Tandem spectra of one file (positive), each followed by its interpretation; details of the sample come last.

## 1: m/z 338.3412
m/z 338.3413 (1.000) "C22H44NO+ (precursor)"
m/z 322.3163 (0.026)
m/z 321.3159 (0.142) "C22H41O+ (loss of NH3)"
m/z 303.3025 (0.030) "C22H39+ (loss of H2O + NH3)"
m/z 240.2321 (0.017) "C15H30NO+ (loss of C7H14)"
m/z 212.2049 (0.015)
m/z 191.1765 (0.014)
m/z 177.1671 (0.017)
m/z 149.1323 (0.030) "C11H17+"
m/z 142.1219 (0.018) "C8H16NO+"
m/z 125.0940 (0.019)
m/z 123.1211 (0.018)
m/z 111.1166 (0.024) "C8H15+"
m/z 97.1022 (0.024) "C7H13+"
Call: Likely the lipid FA 22:1 amide (C22H43NO, [M+H]+). Estimated probability 0.75. RT = 8.4 min

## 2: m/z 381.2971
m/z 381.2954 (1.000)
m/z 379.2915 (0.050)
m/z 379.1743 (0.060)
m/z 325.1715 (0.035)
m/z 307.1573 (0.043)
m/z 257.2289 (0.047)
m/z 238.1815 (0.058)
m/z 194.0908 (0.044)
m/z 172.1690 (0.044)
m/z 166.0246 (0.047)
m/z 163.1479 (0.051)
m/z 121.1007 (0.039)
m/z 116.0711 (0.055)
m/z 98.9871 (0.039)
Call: Composition C21H42NaO4+; not identified further. This ion alone may not settle the call. RT = 7.8 min

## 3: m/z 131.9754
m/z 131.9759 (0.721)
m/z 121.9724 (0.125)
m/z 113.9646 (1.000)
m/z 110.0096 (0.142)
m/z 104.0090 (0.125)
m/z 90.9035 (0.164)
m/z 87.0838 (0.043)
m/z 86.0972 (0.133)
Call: Reads as inorganic or metal-containing ion. Estimated probability 0.80. RT = 10.0 min

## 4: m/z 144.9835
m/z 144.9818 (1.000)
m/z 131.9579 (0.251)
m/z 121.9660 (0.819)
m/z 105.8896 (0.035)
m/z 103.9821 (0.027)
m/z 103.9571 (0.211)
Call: Reads as chromium adduct ion (CrC2H7NO3+). Estimated probability 0.86. RT = 8.6 min

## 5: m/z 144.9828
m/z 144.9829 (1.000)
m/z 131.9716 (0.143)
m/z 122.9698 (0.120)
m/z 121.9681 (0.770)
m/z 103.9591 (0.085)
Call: Ion formula probably C5H2N2NaS+. A better scan would help confirm this. RT = 9.7 min

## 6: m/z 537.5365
m/z 537.5360 (0.501) "C34H69N2O2+ (precursor)"
m/z 300.3104 (0.086)
m/z 299.3014 (0.279)
m/z 289.2358 (0.104)
m/z 283.2851 (0.248)
m/z 282.2794 (1.000) "C18H36NO+"
m/z 281.2917 (0.164)
m/z 233.1800 (0.171)
m/z 231.1949 (0.133)
m/z 175.1346 (0.255)
m/z 174.1638 (0.082)
m/z 173.1542 (0.563) "C10H21O2+"
m/z 117.0916 (0.564) "C6H13O2+"
m/z 115.1120 (0.473) "C7H15O+"
Call: Likely formula C34H68N2O2 ([M+H]+, ion C34H69N2O2+). A better scan would help confirm this. Estimated probability 0.73. RT = 8.5 min.
Possible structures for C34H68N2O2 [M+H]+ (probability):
  N-[2-(hexadecanoylamino)ethyl]hexadecanamide, CCCCCCCCCCCCCCCC(=O)NCCNC(=O)CCCCCCCCCCCCCCC (0.15)
  2-hexyl-N-[2-(2-hexyldecanoylamino)ethyl]decanamide, CCCCCCCCC(CCCCCC)C(=O)NCCNC(=O)C(CCCCCC)CCCCCCCC (0.03)
  other (0.82)

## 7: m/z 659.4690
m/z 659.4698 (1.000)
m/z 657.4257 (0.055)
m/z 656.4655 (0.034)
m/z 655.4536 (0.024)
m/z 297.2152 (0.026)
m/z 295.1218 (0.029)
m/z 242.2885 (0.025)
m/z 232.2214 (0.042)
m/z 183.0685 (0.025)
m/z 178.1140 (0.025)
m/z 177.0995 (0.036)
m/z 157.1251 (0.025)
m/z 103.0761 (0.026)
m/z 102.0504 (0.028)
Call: Ion formula probably C34H68NaO10+. This ion alone may not settle the call. RT = 8.2 min

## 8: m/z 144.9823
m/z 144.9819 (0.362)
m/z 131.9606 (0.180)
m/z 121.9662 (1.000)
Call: Ion formula probably C5H2N2NaS+. A better scan would help confirm this. Much of the strong signal is not assigned to this ion. RT = 9.1 min

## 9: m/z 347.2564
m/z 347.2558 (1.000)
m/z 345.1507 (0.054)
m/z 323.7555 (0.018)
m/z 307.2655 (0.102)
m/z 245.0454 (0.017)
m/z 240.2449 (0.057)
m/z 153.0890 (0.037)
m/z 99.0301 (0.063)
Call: Ion formula probably C20H36NaO3+. This ion alone may not settle the call. RT = 7.6 min

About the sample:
Source: Homo sapiens
MS platform: maXis
Preparation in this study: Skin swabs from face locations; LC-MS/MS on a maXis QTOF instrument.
Run details: treatment: no cleanser (washout, water only); material: facial skin swab
Dataset: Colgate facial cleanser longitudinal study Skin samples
